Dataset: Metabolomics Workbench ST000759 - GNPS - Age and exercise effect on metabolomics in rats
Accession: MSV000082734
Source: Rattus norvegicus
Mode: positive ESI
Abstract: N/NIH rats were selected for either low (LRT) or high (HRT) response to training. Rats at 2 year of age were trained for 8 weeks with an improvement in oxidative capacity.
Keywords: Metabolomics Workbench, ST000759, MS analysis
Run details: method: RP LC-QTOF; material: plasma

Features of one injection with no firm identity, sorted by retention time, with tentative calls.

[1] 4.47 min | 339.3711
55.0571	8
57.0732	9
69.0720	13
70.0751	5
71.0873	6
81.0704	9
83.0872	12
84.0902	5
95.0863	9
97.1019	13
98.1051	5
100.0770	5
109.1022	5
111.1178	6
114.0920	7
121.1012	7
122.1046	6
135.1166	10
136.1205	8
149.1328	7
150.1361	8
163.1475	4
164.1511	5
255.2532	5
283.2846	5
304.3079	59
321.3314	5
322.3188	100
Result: Small ions: 135.1166 C10H15+, 121.1012 C9H13+, 114.0920 C6H12NO+, 111.1178 C8H15+, 97.1019 C7H13+, 95.0863 C7H11+, 81.0704 C6H9+.

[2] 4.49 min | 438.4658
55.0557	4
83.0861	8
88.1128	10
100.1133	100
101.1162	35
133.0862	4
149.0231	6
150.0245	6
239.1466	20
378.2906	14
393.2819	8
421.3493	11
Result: Small ions: 88.1128 C5H14N+, 83.0861 C6H11+.

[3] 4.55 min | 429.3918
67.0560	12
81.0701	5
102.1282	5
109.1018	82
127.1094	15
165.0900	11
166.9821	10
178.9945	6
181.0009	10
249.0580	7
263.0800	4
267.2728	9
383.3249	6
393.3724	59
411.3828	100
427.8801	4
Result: Losses from the precursor: H2O to 411.3828, 2 H2O to 393.3724. Tentative formulas, best first: C26H53O4+ (score 0.97, explains 46%). The first would be C26H52O4 as [M+H]+. If C26H53O4+: fragments: 411.3828 C26H51O3+, 393.3724 C26H49O2+, 109.1018 C8H13+, 81.0701 C6H9+.

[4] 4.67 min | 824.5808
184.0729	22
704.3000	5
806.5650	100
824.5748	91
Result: Best ion formula, uncertain: C46H83NO9P+. Confidence 0.59.
Peak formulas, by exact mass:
m/z 824.5748 precursor
m/z 806.5650 C46H81NO8P+ (loss of H2O)
m/z 184.0729 C5H15NO4P+

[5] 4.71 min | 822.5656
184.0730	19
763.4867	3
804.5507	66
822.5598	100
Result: Likely the lipid PC 38:6;O (C46H80NO9P, [M+H]+). Confidence 0.83.
Peak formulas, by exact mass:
m/z 822.5598 precursor
m/z 804.5507 C46H79NO8P+ (loss of H2O)
m/z 763.4867 C43H72O9P+ (loss of C3H9N)
m/z 184.0730 C5H15NO4P+

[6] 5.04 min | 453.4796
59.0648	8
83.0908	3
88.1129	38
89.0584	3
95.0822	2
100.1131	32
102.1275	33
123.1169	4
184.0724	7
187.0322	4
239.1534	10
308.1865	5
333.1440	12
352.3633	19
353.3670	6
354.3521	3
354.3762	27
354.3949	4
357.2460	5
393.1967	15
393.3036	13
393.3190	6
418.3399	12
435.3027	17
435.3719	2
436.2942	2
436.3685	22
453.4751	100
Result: Small ions: 123.1169 C9H15+, 102.1275 C6H16N+, 100.1131 C6H14N+, 88.1129 C5H14N+.

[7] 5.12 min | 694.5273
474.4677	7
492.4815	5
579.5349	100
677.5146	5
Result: Likely inorganic or metal-containing ion. Confidence 0.80.

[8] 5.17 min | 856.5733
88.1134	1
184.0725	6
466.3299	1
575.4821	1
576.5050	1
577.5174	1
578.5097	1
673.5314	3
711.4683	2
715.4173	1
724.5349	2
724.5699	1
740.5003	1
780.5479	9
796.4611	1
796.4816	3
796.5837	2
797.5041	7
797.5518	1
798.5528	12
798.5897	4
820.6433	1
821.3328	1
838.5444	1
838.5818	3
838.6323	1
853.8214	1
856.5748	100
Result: Losses from the precursor: C3H9N to 797.5041, C5H8O4 to 724.5349.

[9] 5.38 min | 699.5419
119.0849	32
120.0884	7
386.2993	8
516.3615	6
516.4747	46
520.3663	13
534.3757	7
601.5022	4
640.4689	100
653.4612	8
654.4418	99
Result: Likely the lipid SM 32:0;O2 (C37H77N2O6P, [M+Na]+). Another ion of the same compound would help confirm this. Confidence 0.87.
Peak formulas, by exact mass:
m/z 640.4689 C34H68NNaO6P+ (loss of C3H9N)
m/z 601.5022 C32H71N2NaO4P+ (loss of C5H6O2)
m/z 119.0849 C9H11+

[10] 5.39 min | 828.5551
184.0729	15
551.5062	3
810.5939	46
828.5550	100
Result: Best ion formula, uncertain: C48H79NO8P+.

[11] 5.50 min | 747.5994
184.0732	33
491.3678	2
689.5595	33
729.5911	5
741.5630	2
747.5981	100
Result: Tentatively the lipid SM 36:1;O3 (C41H83N2O7P, [M+H]+). This scan alone may not settle the call. Confidence 0.67.
Peak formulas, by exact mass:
m/z 747.5981 precursor
m/z 729.5911 C41H82N2O6P+ (loss of H2O)
m/z 689.5595 C38H78N2O6P+ (loss of C3H6O)
m/z 184.0732 C5H15NO4P+

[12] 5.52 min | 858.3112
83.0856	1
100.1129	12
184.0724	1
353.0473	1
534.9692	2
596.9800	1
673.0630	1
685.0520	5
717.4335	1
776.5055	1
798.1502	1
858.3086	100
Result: Small ions: 100.1129 C6H14N+, 83.0856 C6H11+.

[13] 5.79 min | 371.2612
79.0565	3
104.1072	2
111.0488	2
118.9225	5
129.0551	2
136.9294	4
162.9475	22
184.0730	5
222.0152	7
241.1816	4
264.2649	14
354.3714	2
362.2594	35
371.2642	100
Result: Small ions: 129.0551 C6H9O3+, 104.1072 C5H14NO+.

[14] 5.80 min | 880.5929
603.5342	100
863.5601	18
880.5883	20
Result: Ion C45H87NO13P+, likely [M+NH4]+ of C45H83O13P; structure open. This scan alone may not settle the call. Confidence 0.82.
Peak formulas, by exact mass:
m/z 880.5883 precursor
m/z 863.5601 C45H84O13P+ (loss of NH3)
m/z 603.5342 C39H71O4+

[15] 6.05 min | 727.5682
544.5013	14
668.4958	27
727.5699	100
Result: Likely the lipid SM 34:0;O2 (C39H81N2O6P, [M+Na]+). This scan alone may not settle the call. Confidence 0.74.
Peak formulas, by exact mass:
m/z 727.5699 precursor
m/z 668.4958 C36H72NNaO6P+ (loss of C3H9N)

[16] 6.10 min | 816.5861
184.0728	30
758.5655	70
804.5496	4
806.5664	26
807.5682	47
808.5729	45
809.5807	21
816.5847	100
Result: Best ion formula, uncertain: C48H83NO7P+.

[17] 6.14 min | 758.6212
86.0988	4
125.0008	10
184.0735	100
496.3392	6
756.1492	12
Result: Ion C42H85N3O6P+, likely [M+NH4]+ of C42H81N2O6P; structure open. Confidence 0.81.
Peak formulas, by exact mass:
m/z 184.0735 C5H15NO4P+
m/z 125.0008 C2H6O4P+

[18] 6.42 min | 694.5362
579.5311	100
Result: Best ion formula, uncertain: C37H77NO8P+. This scan alone may not settle the call.

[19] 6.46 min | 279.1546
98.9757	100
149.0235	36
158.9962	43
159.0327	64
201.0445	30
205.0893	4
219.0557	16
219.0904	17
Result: Probably not a sample metabolite as such: calcium adduct ion, CaC10H27N2O4+. Confidence 0.73.
